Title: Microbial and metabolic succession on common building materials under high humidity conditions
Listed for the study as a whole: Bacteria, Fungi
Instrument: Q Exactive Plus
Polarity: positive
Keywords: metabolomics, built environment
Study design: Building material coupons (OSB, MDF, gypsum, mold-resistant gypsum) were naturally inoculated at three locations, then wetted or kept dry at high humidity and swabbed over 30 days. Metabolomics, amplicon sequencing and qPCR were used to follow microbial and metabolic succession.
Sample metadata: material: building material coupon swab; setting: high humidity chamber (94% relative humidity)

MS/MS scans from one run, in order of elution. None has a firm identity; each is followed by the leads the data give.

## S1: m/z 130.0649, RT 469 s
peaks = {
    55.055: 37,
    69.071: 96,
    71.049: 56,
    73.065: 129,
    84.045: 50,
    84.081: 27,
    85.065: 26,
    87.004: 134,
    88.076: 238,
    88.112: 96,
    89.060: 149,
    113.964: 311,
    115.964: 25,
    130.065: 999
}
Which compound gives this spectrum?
Ion formula probably C9H8N+. This spectrum alone may not be enough to confirm it.

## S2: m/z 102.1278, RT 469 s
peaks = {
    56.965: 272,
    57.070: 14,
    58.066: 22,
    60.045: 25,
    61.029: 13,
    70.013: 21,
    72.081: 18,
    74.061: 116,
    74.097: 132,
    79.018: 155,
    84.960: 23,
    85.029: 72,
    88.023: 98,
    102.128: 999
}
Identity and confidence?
Neutral losses: C2H4 to 74.097. Ion formula probably C6H16N+.

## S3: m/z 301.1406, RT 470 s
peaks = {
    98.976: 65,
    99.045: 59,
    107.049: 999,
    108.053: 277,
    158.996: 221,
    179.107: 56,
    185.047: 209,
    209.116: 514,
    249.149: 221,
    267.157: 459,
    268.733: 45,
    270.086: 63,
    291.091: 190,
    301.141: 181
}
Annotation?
Ion formula probably C16H22NaO4+.

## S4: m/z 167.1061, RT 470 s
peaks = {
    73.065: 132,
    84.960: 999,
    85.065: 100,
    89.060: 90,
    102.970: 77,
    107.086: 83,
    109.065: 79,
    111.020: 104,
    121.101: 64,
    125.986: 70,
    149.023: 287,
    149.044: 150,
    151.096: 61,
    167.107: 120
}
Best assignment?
C10H15O2+; most likely C10H14O2 as [M+H]+. No structure assigned. Much of the strong signal is not assigned to this ion.

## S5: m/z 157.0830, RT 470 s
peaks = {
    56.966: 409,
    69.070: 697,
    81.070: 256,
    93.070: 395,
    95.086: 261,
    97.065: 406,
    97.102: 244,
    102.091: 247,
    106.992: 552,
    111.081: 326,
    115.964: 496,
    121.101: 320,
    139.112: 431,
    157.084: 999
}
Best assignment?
Ion formula probably C6H14NaO3+. This scan alone may not settle the call. Much of the strong signal is not assigned to this ion.

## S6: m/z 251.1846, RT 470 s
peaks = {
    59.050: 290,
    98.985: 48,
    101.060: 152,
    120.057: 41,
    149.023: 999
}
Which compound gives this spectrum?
Ion formula probably C12H27O5+. Another ion of the same compound would help confirm this. Much of the strong signal is not assigned to this ion.

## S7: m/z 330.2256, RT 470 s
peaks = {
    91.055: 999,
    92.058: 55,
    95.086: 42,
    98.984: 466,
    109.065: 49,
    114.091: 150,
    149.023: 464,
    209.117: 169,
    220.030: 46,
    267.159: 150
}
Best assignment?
Ion formula probably C17H32NO5+.
Structure candidates for C17H28O5 [M+NH4]+, most likely first: Arteether, CCOC1OC2OC3(C)CCC4C(C)CCC(C1C)C24OO3, p=0.30; other, p=0.70

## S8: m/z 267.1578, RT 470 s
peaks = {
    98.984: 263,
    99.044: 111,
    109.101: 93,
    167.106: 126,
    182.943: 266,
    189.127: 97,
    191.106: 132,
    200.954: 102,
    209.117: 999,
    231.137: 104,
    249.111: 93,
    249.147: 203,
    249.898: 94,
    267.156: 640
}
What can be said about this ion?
Neutral losses: H2O to 249.147, 2 H2O to 231.137. Small ions: 109.101 C8H13+, 99.044 C5H7O2+. Candidate ion formulas, none certain: C15H23O4+, score 0.90. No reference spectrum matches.

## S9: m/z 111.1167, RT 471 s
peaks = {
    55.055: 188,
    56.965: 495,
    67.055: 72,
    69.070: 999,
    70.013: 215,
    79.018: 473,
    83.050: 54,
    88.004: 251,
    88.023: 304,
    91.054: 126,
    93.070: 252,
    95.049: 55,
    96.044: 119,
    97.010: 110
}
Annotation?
Neutral losses: C3H6 to 69.070, C4H8 to 55.055. The ion is C8H15+. This scan alone may not settle the call. Much of the strong signal is not assigned to this ion.

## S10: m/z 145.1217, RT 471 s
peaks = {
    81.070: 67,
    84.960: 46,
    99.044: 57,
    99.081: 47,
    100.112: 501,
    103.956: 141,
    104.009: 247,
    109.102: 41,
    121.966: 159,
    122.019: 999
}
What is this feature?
C8H17O2+; most likely C8H16O2 as [M+H]+. No structure assigned. Much of the strong signal is not assigned to this ion.

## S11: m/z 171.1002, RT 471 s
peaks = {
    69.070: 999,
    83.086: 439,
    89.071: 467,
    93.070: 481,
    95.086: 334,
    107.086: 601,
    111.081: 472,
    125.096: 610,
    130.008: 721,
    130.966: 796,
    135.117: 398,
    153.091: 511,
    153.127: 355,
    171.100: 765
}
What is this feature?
Neutral losses: H2O to 153.091, CH2O2 to 125.096, C2H4O2 to 111.081, CH2O2 + H2O to 107.086. Small ions: 125.096 C8H13O+, 111.081 C7H11O+, 107.086 C8H11+, 95.086 C7H11+, 93.070 C7H9+, 83.086 C6H11+, 69.070 C5H9+. No formula scored well. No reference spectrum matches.

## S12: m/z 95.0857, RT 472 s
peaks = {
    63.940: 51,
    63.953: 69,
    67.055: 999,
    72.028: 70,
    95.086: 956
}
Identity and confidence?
Neutral losses: C2H4 to 67.055. The ion is C7H11+. This scan alone may not settle the call.

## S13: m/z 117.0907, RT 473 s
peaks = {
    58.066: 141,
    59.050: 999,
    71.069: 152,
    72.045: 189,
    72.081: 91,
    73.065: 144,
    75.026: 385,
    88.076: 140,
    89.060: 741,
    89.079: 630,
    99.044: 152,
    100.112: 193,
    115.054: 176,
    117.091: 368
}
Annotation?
Neutral losses: C2H4 to 89.060. Ion formula probably C6H13O2+.

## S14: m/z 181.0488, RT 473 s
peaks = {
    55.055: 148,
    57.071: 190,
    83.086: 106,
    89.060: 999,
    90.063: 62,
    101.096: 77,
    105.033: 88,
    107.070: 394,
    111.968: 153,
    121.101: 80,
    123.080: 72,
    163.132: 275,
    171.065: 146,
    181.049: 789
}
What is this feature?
Ion formula probably C9H9O4+.

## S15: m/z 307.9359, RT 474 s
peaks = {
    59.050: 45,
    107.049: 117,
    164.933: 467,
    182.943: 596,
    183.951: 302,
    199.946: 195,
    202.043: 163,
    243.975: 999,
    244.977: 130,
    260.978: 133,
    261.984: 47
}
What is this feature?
Reads as inorganic or metal-containing ion.

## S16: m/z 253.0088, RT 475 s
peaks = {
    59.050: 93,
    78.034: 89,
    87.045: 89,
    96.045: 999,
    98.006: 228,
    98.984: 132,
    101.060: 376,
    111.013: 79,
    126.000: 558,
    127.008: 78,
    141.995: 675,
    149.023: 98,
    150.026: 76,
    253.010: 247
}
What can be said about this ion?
Likely Dipyrithione, [O-][n+]1ccccc1SSc1cccc[n+]1[O-] or a close isomer (C10H8N2O2S2, [M+H]+). Likely class: Pyridines and derivatives.
Structure candidates for C10H8N2O2S2 [M+H]+, most likely first: Dipyrithione, [O-][n+]1ccccc1SSc1cccc[n+]1[O-], p=0.44; other, p=0.56

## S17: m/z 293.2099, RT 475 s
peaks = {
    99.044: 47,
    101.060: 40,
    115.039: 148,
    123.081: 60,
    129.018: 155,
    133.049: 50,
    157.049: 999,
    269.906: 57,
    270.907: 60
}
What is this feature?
The ion is C18H29O3+. May be an in-source fragment. Much of the strong signal is not assigned to this ion.

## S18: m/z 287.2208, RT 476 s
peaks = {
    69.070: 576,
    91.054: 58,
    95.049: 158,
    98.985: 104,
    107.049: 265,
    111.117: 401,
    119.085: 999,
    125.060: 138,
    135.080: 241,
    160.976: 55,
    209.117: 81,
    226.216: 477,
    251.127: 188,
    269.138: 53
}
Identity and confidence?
C16H31O4+; most likely C16H30O4 as [M+H]+. No structure assigned.
Structure candidates for C16H30O4 [M+H]+, most likely first: 2,2,4-Trimethyl-1,3-pentadienol diisobutyrate, CC(C)C(=O)OCC(C)(C)C(OC(=O)C(C)C)C(C)C, p=0.15; other, p=0.85

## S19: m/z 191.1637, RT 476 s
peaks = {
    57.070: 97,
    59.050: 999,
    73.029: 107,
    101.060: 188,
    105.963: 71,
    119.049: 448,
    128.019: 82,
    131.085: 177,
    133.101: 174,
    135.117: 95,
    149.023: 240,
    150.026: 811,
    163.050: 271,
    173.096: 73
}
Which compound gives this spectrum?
Ion formula probably C10H23O3+. Much of the strong signal is not assigned to this ion.

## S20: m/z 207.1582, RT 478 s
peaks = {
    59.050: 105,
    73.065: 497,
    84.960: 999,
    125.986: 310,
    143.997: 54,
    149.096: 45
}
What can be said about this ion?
C10H23O4+; most likely C10H22O4 as [M+H]+. No structure assigned. Much of the strong signal is not assigned to this ion.

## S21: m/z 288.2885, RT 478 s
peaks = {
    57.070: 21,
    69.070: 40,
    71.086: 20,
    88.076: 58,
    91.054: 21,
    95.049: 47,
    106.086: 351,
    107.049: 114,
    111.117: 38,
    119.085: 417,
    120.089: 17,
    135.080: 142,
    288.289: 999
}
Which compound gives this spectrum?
The ion is C17H38NO2+.

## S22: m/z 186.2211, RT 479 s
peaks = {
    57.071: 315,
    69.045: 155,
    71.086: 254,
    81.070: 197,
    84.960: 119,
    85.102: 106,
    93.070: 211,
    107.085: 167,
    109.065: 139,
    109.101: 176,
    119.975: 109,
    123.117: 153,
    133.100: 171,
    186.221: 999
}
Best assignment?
The ion is C12H28N+.

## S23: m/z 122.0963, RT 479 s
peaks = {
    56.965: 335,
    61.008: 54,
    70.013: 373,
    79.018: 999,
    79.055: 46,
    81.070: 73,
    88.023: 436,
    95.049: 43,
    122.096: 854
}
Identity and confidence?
The ion is C8H12N+. This scan alone may not settle the call. Much of the strong signal is not assigned to this ion.

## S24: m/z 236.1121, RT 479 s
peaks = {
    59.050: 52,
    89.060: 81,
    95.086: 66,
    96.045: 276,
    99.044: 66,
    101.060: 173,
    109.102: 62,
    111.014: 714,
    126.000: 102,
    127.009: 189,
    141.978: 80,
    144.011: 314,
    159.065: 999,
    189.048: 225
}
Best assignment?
The ion is C9H18NO6+.

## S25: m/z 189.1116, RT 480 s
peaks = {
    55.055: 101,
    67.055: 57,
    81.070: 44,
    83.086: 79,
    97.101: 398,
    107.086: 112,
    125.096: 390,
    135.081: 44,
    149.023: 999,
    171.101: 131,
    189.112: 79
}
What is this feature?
Neutral losses: H2O to 171.101, CH2O2 + H2O to 125.096. Tentatively Azelaic acid, O=C(O)CCCCCCCC(=O)O (C9H16O4, [M+H]+). Likely class: Fatty Acyls.
Structure candidates for C9H16O4 [M+H]+, most likely first: Azelaic acid, O=C(O)CCCCCCCC(=O)O, p=0.64; other, p=0.36

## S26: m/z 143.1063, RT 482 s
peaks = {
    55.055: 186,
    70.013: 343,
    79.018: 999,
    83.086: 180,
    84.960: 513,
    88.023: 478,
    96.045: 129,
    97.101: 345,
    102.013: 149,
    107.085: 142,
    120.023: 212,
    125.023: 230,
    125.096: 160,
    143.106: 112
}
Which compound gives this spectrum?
Neutral losses: H2O to 125.096, 2 H2O to 107.085, CH2O2 to 97.101, C2H4O2 to 83.086. C8H15O2+; most likely C8H14O2 as [M+H]+. No structure assigned. Much of the strong signal is not assigned to this ion.

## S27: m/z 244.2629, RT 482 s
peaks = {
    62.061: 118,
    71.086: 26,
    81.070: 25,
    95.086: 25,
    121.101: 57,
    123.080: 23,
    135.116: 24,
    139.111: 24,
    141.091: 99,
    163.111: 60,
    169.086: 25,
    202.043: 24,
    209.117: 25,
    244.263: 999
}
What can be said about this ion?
C15H34NO+; most likely C15H33NO as [M+H]+. No structure assigned.

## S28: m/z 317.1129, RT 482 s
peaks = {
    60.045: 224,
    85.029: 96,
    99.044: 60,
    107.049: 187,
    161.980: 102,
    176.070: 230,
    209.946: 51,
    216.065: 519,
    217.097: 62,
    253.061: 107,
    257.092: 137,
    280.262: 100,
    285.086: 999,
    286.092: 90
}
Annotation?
Neutral losses: C2H4O2 to 257.092. Ion formula probably C16H17N2O5+. This spectrum alone may not be enough to confirm it.
Structure candidates for C16H16N2O5 [M+H]+, most likely first: O=C(O)CCC(NC(=O)C=Cc1c[nH]c2ccccc12)C(=O)O (in silico), p=0.08; O=C(O)CCC(NC(=O)C=Cc1cc2ccccc2[nH]1)C(=O)O (in silico), p=0.03; other, p=0.89

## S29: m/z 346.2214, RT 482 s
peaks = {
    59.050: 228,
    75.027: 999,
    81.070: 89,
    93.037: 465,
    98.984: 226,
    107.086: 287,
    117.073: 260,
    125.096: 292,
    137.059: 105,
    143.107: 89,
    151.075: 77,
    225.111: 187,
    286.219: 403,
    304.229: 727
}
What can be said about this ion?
Ion formula probably C17H32NO6+. This scan alone may not settle the call. Much of the strong signal is not assigned to this ion.
